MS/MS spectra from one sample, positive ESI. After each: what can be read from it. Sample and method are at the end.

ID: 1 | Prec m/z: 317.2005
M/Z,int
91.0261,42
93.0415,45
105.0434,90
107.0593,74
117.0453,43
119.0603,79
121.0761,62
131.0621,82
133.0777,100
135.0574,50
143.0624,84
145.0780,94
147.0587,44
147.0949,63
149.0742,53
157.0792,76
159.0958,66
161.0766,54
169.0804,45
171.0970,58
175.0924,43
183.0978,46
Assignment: Low-mass fragments fit 121.0761 C7H9N2+, 119.0603 C7H7N2+, 117.0453 C7H5N2+. No formula scored well. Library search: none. It comes off at 4.5 min.

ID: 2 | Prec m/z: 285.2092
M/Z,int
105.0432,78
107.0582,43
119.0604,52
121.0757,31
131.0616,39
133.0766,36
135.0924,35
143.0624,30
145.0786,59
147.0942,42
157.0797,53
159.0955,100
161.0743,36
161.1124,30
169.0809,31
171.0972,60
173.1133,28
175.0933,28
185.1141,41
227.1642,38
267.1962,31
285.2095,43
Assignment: Low-mass fragments fit 119.0604 C7H7N2+. No formula scored well. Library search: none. It comes off at 4.5 min.

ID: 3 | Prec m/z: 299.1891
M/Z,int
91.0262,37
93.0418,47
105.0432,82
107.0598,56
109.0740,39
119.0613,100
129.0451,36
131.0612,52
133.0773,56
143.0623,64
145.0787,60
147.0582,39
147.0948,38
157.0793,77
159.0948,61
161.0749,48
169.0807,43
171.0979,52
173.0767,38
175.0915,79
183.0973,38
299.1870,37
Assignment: Low-mass fragments fit 107.0598 C6H7N2+. No formula scored well. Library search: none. It comes off at 4.5 min.

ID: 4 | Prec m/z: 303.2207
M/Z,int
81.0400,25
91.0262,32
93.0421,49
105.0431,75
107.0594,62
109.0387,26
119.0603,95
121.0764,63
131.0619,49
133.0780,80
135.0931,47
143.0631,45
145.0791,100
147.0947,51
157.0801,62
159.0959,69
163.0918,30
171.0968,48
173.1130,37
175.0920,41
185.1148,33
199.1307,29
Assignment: No formula scored well. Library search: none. It comes off at 4.5 min.

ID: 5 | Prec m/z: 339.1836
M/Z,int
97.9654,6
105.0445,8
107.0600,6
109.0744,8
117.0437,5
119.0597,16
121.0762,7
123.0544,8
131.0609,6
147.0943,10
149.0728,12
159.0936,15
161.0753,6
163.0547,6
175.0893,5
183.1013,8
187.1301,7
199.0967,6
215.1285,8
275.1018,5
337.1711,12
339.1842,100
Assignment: Low-mass fragments fit 163.0547 C13H7+, 131.0609 C8H7N2+, 121.0762 C7H9N2+, 107.0600 C6H7N2+, 105.0445 C6H5N2+. No formula scored well. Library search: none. It comes off at 4.5 min.

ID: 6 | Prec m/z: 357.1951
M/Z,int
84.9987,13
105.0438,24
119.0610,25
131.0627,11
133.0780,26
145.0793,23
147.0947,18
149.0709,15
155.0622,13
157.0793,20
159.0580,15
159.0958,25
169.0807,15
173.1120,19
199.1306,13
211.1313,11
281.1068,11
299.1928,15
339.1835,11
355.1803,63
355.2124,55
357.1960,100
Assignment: Mass differences fit H2O to 339.1835. Low-mass fragments fit 119.0610 C7H7N2+. No formula scored well. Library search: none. It comes off at 4.5 min.

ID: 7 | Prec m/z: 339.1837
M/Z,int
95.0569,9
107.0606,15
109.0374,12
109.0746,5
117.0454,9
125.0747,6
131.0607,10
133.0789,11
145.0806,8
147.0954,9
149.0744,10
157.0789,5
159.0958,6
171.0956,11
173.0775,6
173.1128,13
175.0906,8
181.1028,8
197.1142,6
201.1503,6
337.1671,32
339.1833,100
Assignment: Ion formula probably C19H23N4O2+. This scan alone may not settle the call. It comes off at 4.6 min.

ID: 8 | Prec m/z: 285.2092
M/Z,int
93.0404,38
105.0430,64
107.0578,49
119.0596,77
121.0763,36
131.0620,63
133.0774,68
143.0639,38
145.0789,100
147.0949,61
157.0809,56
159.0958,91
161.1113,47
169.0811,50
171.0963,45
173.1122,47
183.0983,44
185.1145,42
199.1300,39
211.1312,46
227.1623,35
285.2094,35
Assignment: Low-mass fragments fit 121.0763 C7H9N2+. No formula scored well. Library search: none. It comes off at 4.6 min.

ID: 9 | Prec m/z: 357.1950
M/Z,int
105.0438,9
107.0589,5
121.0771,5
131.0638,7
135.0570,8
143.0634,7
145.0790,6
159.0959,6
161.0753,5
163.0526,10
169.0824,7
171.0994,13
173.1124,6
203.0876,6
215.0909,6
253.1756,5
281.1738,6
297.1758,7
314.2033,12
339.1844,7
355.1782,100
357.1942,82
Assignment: Candidate ion formulas, none certain: C17H30N2O4P+ 0.40. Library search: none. It comes off at 4.6 min.

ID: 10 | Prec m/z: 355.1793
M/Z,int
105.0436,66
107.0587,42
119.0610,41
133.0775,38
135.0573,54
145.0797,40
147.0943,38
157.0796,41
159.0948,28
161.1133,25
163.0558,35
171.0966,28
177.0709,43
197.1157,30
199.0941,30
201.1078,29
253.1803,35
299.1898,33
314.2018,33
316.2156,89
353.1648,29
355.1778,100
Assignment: No formula scored well. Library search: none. It comes off at 4.6 min.

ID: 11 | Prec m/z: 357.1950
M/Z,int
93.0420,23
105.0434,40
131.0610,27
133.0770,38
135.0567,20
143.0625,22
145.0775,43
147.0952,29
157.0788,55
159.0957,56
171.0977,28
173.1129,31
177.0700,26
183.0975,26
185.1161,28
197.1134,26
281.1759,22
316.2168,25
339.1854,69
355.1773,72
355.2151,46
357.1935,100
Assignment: Low-mass fragments fit 131.0610 C8H7N2+. No formula scored well. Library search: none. It comes off at 4.7 min.

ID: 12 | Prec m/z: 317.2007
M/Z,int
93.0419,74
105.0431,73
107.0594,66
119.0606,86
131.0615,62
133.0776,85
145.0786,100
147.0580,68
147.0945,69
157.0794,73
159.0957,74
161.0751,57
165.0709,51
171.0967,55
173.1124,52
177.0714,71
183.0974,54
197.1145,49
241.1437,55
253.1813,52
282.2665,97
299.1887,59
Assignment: Mass differences fit H2O to 299.1887. Low-mass fragments fit 119.0606 C7H7N2+. No formula scored well. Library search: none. It comes off at 4.7 min.

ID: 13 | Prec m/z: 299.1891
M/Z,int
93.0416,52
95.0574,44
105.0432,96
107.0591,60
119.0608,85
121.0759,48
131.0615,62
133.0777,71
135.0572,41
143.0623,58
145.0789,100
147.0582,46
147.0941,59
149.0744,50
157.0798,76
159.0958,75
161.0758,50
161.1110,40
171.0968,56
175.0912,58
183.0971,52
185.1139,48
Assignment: Low-mass fragments fit 121.0759 C7H9N2+. No formula scored well. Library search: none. It comes off at 4.7 min.

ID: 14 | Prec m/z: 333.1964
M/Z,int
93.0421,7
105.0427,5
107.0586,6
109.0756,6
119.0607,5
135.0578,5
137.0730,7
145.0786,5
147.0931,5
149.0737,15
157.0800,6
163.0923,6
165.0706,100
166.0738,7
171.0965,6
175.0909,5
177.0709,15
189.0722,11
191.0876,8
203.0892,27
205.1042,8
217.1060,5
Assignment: Low-mass fragments fit 119.0607 C7H7N2+, 109.0756 C6H9N2+. No formula scored well. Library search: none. It comes off at 4.7 min.

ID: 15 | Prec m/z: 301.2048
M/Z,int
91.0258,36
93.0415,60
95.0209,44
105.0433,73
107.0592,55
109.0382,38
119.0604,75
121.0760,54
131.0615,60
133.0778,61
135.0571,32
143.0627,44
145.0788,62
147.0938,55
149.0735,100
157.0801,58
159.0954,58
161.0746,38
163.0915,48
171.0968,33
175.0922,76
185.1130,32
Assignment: No formula scored well. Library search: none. It comes off at 4.8 min.

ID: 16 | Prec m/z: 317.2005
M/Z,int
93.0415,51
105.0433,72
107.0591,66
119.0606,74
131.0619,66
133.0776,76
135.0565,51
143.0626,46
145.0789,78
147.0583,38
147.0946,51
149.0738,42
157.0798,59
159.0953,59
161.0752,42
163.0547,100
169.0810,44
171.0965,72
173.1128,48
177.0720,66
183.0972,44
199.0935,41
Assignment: Low-mass fragments fit 163.0547 C13H7+, 119.0606 C7H7N2+. No formula scored well. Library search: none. It comes off at 4.8 min.

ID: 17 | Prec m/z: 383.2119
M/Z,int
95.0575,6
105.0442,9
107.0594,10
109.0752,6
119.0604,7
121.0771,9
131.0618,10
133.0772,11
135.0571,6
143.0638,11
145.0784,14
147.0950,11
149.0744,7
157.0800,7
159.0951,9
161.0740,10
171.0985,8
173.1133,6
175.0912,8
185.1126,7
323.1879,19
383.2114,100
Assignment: Low-mass fragments fit 119.0604 C7H7N2+, 105.0442 C6H5N2+. No formula scored well. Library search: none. It comes off at 4.8 min.

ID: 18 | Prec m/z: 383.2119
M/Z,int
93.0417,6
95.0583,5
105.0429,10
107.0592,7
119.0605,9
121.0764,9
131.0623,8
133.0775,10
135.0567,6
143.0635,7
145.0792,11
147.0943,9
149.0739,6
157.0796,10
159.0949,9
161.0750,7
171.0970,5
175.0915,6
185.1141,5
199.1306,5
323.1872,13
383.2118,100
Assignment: Ion formula probably C26H27N2O+. May be an in-source fragment. It comes off at 4.8 min.

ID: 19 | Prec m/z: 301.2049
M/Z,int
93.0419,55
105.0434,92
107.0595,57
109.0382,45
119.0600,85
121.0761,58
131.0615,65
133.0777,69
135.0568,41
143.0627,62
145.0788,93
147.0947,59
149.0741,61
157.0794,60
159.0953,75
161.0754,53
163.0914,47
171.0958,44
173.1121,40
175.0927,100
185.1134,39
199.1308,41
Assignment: No formula scored well. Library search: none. It comes off at 4.8 min.

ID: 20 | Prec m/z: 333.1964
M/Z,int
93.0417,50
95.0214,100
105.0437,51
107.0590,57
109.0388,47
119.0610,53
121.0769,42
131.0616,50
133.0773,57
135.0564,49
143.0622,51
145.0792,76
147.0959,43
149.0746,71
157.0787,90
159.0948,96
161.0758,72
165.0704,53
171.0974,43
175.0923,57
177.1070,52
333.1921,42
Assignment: Low-mass fragments fit 165.0704 C13H9+. No formula scored well. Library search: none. It comes off at 4.8 min.

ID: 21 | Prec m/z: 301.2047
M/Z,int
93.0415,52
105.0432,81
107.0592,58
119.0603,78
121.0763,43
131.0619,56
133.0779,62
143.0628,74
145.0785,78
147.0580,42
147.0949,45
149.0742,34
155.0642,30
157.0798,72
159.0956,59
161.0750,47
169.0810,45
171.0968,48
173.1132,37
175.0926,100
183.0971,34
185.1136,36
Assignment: No formula scored well. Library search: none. It comes off at 4.8 min.

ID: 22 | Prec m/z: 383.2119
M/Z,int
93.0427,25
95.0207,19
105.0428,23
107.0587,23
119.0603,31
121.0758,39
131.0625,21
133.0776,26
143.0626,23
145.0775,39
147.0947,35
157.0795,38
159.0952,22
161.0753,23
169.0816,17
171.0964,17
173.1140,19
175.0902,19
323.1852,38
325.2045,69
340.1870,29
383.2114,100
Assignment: Low-mass fragments fit 121.0758 C7H9N2+, 119.0603 C7H7N2+. No formula scored well. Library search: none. It comes off at 4.8 min.

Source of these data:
Source: Sarcophyton trocheliophorum
Mass spectrometer: maXis
Study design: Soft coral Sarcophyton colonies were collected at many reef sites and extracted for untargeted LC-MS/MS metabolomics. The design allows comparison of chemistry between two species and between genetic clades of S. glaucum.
Extract: dichloromethane-methanol (1:1)
Latitude and longitude as deposited: 7.08 N, 134.26 E
Material: soft coral tissue, dried
Method: C18 reverse phase, ESI positive, maXis
Title: Sarcophyton coral samples from Palau
MassIVE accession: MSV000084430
